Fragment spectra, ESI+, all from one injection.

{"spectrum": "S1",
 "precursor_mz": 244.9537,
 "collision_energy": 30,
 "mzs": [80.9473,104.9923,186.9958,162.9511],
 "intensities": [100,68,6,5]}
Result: Likely inorganic or metal-containing ion. (p = 0.80). RT 6.0 min.

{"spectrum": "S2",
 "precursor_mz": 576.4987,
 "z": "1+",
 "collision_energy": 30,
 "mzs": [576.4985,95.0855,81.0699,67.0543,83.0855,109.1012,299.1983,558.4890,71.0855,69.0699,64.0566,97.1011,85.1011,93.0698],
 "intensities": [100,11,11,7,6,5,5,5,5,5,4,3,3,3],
 "label": ["C36H66NO4+ precursor","C7H11+","C6H9+","C5H7+","C6H11+","C8H13+","","C36H64NO3+ (H2O lost)","C5H11+","C5H9+","","C7H13+","C6H13+","C7H9+"]}
Result: Ion formula probably C36H66NO4+. (p = 0.81). RT 5.9 min.

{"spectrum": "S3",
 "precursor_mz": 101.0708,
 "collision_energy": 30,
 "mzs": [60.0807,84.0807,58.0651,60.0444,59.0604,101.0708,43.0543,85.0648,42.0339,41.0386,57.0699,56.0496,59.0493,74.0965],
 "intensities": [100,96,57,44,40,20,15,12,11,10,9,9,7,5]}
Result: Ion formula probably C4H9N2O+. RT 5.9 min.

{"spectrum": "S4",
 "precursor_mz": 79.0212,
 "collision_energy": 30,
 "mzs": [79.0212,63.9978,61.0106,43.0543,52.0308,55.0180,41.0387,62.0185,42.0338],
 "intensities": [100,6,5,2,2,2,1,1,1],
 "label": ["C2H7OS+ precursor","","C2H5S+ (H2O lost)","","","","","",""]}
Result: [M+H]+ of C2H6OS, probably Dimethyl sulfoxide, C[S+](C)[O-]. Likely class: Sulfoxides. (p = 0.84). RT 5.8 min.
Ranked candidates for C2H6OS [M+H]+: Dimethyl sulfoxide, C[S+](C)[O-] (0.84); 2-Mercaptoethanol, OCCS (0.09); not listed (0.07)

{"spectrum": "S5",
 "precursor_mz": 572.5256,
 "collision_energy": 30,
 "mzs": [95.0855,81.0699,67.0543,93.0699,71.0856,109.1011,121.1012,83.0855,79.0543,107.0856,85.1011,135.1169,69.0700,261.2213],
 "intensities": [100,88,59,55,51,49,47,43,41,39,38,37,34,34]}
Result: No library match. Ranked ion formulas (unconfirmed): C34H70NO5+ 0.81. The first would be C34H66O5 as [M+NH4]+. Under C34H70NO5+: fragment formulas: 261.2213 C18H29O+, 135.1169 C10H15+, 121.1012 C9H13+, 109.1011 C8H13+, 107.0856 C8H11+, 95.0855 C7H11+, 93.0699 C7H9+, 85.1011 C6H13+, 83.0855 C6H11+, 81.0699 C6H9+, 79.0543 C6H7+, 71.0856 C5H11+, 69.0700 C5H9+, 67.0543 C5H7+. RT 5.8 min.

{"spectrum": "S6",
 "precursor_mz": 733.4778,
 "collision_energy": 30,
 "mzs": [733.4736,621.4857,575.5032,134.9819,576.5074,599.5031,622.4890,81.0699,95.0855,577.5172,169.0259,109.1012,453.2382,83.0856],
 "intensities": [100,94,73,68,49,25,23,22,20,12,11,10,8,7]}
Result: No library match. No formula scored well. Fragments with one fitting formula: 109.1012 C8H13+, 95.0855 C7H11+, 83.0856 C6H11+, 81.0699 C6H9+. RT 5.9 min.

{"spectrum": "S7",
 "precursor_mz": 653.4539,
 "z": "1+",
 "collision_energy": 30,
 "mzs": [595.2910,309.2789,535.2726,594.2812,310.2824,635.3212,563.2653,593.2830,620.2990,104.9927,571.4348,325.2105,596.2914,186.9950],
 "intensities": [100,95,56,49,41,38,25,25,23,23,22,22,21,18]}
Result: The ion is C39H66KO5+. This ion alone may not settle the call. RT 5.9 min.

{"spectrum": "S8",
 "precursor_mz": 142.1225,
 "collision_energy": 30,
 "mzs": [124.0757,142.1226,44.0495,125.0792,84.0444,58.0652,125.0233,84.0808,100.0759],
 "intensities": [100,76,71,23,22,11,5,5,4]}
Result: Ion C8H16NO+, likely [M+H]+ of C8H15NO; structure open. RT 5.8 min.

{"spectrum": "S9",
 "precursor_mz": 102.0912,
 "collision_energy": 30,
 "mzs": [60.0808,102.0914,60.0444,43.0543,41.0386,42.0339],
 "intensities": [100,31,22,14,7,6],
 "label": ["C3H10N+ (C2H2O lost)","C5H12NO+ precursor","C2H6NO+ (C3H6 lost)","C3H7+ (C2H5NO lost)","C3H5+ (C2H7NO lost)","C2H4N+ (C3H8O lost)"]}
Result: The ion is C5H12NO+. This scan alone may not settle the call. (p = 0.97) The spectrum may be mixed. RT 5.8 min.

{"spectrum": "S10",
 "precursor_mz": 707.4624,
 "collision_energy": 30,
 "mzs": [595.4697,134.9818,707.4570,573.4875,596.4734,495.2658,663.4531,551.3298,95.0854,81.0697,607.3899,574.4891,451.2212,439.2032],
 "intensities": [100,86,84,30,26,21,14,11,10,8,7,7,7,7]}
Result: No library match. No formula scored well. Fragments with one fitting formula: 95.0854 C7H11+, 81.0697 C6H9+. RT 5.9 min.

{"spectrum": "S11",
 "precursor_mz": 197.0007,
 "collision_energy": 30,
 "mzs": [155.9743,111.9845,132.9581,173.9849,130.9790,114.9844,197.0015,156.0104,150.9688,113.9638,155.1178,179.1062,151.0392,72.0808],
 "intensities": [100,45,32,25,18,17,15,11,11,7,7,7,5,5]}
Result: Likely inorganic or metal-containing ion. (p = 0.80). RT 6.0 min.

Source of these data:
Sample origin: Medicago sativa (alfalfa silage)
Acquired on: Thermo Orbitrap Exploris 120
Sample metadata: method: positive mode; material: alfalfa silage; treatment: Lactiplantibacillus plantarum BX62 inoculation; sample source: BX62 Silage; chromatography: Reversed phase; Phenomenex Kinetex HILIC (50 x 2.1 mm, 2.6 μm)
Project: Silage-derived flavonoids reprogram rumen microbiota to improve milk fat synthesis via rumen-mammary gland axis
